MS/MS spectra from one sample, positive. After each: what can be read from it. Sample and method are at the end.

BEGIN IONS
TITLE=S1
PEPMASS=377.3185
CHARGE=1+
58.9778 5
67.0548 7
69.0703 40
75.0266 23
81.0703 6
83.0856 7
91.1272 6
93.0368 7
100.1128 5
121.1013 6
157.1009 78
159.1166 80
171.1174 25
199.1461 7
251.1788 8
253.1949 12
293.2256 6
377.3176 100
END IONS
Peaks explained: 171.1174 C13H15+, 159.1166 C12H15+, 157.1009 C12H13+, 69.0703 C5H9+. Tentative composition C28H41+. Confidence 0.79. RT 665 s.
Structure candidates for C28H44O2 [M+H-2H2O]+, most likely first: CC(C)C(C)C=CC(C)C1CCC2C3=CC=C4CC(O)C(O)CC4(C)C3CCC21C 5%; CC1=C(C=CC2=CCCC3(C)C2CCC3C(C)C=CC(C)C(C)C)CC(O)CC1O 5%; none of these 90%

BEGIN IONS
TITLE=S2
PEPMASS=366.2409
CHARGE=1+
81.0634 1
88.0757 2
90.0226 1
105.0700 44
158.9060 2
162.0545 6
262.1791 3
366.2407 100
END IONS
Tentative composition C24H32NO2+. Confidence 0.54. RT 678 s.

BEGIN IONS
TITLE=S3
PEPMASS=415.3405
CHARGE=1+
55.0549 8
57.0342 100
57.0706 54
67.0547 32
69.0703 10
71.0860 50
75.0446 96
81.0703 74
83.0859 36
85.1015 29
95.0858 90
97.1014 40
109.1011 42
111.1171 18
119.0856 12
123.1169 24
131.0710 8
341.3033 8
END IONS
Fragments: 75.0446 C3H7O2+, 57.0342 C3H5O+. Ion C24H47O5+, likely [M+H]+ of C24H46O5; structure open. Confidence 0.81. RT 694 s.
Structure candidates for C24H48O6 [M+H-H2O]+, most likely first: 3-(2,3-Dihydroxypropoxy)-2-hydroxypropyl stearate, CCCCCCCCCCCCCCCCCC(=O)OCC(O)COCC(O)CO 11%; [2-(2,3-dihydroxypropoxy)-3-hydroxypropyl] octadecanoate, CCCCCCCCCCCCCCCCCC(=O)OCC(CO)OCC(O)CO 3%; none of these 86%

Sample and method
Listed for the study as a whole: Bacteria, Fungi
Instrument: Q Exactive Plus
Study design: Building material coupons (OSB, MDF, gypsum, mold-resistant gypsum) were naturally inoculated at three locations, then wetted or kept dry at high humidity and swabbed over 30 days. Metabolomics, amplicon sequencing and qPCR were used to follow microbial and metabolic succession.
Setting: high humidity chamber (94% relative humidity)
Material: building material coupon swab
Study: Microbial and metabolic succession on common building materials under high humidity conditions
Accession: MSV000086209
